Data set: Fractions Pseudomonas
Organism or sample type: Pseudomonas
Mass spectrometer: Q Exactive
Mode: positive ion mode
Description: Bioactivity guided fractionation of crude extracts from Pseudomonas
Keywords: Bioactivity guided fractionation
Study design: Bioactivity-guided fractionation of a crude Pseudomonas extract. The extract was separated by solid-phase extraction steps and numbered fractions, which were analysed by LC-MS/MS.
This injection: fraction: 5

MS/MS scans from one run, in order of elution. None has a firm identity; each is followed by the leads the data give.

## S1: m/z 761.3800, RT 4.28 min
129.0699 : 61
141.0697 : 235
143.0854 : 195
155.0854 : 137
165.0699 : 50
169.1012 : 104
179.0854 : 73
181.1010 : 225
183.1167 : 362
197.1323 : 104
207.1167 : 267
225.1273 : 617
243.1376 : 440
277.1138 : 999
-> Fragments with one fitting formula: 169.1012 C13H13+, 155.0854 C12H11+, 143.0854 C11H11+, 141.0697 C11H9+, 129.0699 C10H9+.

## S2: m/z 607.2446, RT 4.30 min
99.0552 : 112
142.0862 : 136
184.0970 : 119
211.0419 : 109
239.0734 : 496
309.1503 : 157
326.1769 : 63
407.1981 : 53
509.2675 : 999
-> Neutral losses: H3PO4 to 509.2675. Fragments with one fitting formula: 142.0862 C7H12NO2+, 99.0552 C4H7N2O+.

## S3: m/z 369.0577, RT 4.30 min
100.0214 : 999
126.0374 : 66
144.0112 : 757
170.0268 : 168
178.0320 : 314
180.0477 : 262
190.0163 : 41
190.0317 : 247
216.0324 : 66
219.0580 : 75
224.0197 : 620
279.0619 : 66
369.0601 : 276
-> Formula candidates: C15H17N2O5S2+ (100% of fragment height). If right, neutral C15H16N2O5S2, [M+H]+. If C15H17N2O5S2+: peaks explained: 279.0619 C13H15N2OS2+, 224.0197 C10H10NOS2+, 219.0580 C11H11N2OS+, 216.0324 C8H10NO4S+, 190.0317 C10H8NOS+, 190.0163 C6H8NO4S+, 180.0477 C9H10NOS+, 178.0320 C9H8NOS+, 170.0268 C7H8NO2S+, 144.0112 C5H6NO2S+, 126.0374 C6H8NS+, 100.0214 C4H6NS+.

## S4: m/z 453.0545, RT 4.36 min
228.0089 : 999 "C10H7NNaO2S+"
230.0245 : 237
435.0441 : 110 "C20H16N2NaO4S2+"
-> Likely formula C20H18N2O5S2 ([M+Na]+, ion C20H18N2NaO5S2+). This ion alone may not settle the call.

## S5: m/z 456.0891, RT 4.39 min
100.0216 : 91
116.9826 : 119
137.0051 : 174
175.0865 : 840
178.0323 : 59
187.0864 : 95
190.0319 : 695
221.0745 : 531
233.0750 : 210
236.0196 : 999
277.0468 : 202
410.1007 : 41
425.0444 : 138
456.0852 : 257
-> Formula candidates: C18H22N3O7S2+ (93% of fragment height).

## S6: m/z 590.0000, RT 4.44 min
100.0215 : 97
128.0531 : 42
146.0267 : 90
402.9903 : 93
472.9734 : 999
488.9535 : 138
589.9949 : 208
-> Reads as inorganic or metal-containing ion.

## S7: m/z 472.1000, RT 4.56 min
137.0053 : 284 "C7H5OS+"
205.0429 : 513 "C10H9N2OS+"
208.0426 : 999 "C10H10NO2S+"
222.0584 : 106 "C11H12NO2S+"
234.0456 : 162
440.0729 : 230 "C21H18N3O4S2+"
-> Best ion formula, uncertain: C22H22N3O5S2+.

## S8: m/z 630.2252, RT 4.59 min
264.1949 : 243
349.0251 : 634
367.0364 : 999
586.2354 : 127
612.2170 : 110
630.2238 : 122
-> Formula candidates: C28H35F3N3O10+ (90% of fragment height). If right, neutral C28H34F3N3O10, [M+H]+. If C28H35F3N3O10+: main product ions: 612.2170 C28H33F3N3O9+, 586.2354 C27H35F3N3O8+, 264.1949 C16H26NO2+. Neutral losses: CO2 to 586.2354.

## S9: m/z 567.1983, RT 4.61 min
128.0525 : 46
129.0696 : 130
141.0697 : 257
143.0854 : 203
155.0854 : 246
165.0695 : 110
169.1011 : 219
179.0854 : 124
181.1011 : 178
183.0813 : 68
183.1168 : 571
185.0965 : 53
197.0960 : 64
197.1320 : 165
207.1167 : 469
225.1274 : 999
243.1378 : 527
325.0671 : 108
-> Formula candidates: C32H32NaO8+ (95% of fragment height). Fragments with one fitting formula: 169.1011 C13H13+, 155.0854 C12H11+, 143.0854 C11H11+, 141.0697 C11H9+, 129.0696 C10H9+.

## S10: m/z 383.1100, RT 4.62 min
140.9062 : 38
146.0272 : 383 "C5H8NO2S+"
172.0425 : 597 "C7H10NO2S+"
180.0479 : 79 "C9H10NOS+"
182.9007 : 54
190.0320 : 938 "C10H8NOS+"
204.0686 : 629 "C8H14NO3S+"
224.0209 : 56 "C10H10NOS2+"
230.0844 : 820 "C10H16NO3S+"
383.1089 : 999 "C17H23N2O4S2+ (precursor)"
-> Best ion formula, uncertain: C17H23N2O4S2+.

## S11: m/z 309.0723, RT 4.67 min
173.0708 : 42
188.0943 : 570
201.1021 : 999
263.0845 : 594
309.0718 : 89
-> Formula candidates: C14H17N2O2S2+ (100% of fragment height). If right, neutral C14H16N2O2S2, [M+H]+. If C14H17N2O2S2+: assigned ions: 263.0845 C13H15N2O2S+, 201.1021 C12H13N2O+, 173.0708 C10H9N2O+.

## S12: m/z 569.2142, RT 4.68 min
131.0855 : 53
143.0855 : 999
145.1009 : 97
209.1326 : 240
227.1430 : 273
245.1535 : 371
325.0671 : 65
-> Formula candidates: C27H38O11P+ (100% of fragment height); C32H34NaO8+ (100% of fragment height). Fragments with one fitting formula: 145.1009 C11H13+, 143.0855 C11H11+, 131.0855 C10H11+.

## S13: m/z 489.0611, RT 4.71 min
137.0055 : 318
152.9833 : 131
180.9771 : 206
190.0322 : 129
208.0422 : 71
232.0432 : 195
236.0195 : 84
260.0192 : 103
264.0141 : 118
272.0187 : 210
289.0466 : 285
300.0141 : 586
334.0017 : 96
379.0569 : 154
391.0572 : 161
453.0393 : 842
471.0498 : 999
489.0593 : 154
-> Formula candidates: C18H21N2O10S2+ (100% of fragment height). Neutral losses: H2O to 471.0498, 2 H2O to 453.0393.

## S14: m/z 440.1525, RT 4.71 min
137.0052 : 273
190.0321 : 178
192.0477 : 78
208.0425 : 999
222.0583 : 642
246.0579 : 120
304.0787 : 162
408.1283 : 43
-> Formula candidates: C24H26NO5S+ (78% of fragment height). If right, neutral C24H25NO5S, [M+H]+. If C24H26NO5S+: fragments: 408.1283 C23H22NO4S+, 304.0787 C19H14NOS+, 246.0579 C13H12NO2S+, 222.0583 C11H12NO2S+, 208.0425 C10H10NO2S+, 192.0477 C10H10NOS+, 190.0321 C10H8NOS+, 137.0052 C7H5OS+.

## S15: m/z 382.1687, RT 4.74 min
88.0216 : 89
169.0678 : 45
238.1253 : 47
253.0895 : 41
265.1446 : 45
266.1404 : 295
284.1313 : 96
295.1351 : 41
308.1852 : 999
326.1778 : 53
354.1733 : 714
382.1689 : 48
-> Formula candidates: C19H28NO5S+ (90% of fragment height). Neutral losses: CO to 354.1733.

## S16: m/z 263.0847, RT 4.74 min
144.0477 : 170 "C6H10NOS+"
178.0320 : 999 "C9H8NOS+"
263.0847 : 154 "C13H15N2O2S+ (precursor)"
-> Likely formula C13H14N2O2S ([M+H]+, ion C13H15N2O2S+).

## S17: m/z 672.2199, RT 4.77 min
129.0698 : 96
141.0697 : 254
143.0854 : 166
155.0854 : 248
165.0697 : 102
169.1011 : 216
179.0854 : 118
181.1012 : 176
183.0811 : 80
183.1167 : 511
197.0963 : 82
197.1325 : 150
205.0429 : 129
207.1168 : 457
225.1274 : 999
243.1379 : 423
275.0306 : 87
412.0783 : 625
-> Fragments with one fitting formula: 169.1011 C13H13+, 155.0854 C12H11+, 143.0854 C11H11+, 141.0697 C11H9+, 129.0698 C10H9+.

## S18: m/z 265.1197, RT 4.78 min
83.0857 : 151 "C6H11+"
93.0700 : 62 "C7H9+"
100.0216 : 51
116.8564 : 29
119.0859 : 48 "C9H11+"
121.0651 : 44 "C8H9O+"
135.0802 : 53 "C9H11O+"
145.9895 : 232
163.1112 : 72 "C11H15O+"
180.0481 : 73
265.1194 : 999 "C16H18NaO2+ (precursor)"
-> Ion formula C16H18NaO2+; adduct and structure open. This ion alone may not settle the call.

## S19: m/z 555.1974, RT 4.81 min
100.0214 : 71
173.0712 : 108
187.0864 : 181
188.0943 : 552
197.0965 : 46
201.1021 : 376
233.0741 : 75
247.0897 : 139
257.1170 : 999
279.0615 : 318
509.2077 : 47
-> Formula candidates: C29H35N2O5S2+ (100% of fragment height).

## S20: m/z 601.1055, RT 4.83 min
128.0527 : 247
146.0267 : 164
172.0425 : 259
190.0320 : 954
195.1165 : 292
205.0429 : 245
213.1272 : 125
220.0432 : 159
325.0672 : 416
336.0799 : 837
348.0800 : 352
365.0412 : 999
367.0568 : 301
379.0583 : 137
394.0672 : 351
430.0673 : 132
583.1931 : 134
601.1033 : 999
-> Unknown.

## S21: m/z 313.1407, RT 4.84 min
143.0854 : 304 "C11H11+"
194.0267 : 70
209.1314 : 72 "C16H17+"
227.1426 : 86 "C16H19O+"
245.1537 : 89 "C16H21O2+"
248.9008 : 79
267.1352 : 999 "C16H20NaO2+"
313.1401 : 277 "C17H22NaO4+ (precursor)"
-> Best ion formula, uncertain: C17H22NaO4+.

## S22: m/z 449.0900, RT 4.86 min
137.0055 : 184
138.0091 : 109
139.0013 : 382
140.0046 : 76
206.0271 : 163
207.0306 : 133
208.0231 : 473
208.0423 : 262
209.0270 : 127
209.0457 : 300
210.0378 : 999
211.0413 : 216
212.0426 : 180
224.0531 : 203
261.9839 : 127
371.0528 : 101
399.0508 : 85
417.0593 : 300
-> Best ion formula, uncertain: C21H22NO6S2+. The selected precursor is its M+1 isotope peak.

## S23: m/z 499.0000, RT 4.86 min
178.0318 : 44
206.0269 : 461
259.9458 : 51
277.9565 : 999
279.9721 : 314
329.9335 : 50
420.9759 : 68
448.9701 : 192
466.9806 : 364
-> Reads as inorganic or metal-containing ion.

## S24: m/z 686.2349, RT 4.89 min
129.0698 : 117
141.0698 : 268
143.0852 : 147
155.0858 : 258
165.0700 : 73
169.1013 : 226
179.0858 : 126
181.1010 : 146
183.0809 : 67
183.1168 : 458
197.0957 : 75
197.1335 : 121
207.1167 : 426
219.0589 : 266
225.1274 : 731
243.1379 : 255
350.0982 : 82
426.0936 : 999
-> Fragments with one fitting formula: 169.1013 C13H13+, 155.0858 C12H11+, 143.0852 C11H11+, 141.0698 C11H9+, 129.0698 C10H9+.

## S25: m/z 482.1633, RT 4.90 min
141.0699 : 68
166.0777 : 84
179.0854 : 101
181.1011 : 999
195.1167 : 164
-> Formula candidates: C20H29NNaO11+ (100% of fragment height); C26H28NO6S+ (100% of fragment height). If right, neutral C20H29NO11, [M+Na]+. If C20H29NNaO11+: peaks explained: 195.1167 C15H15+, 181.1011 C14H13+, 179.0854 C14H11+, 141.0699 C11H9+.
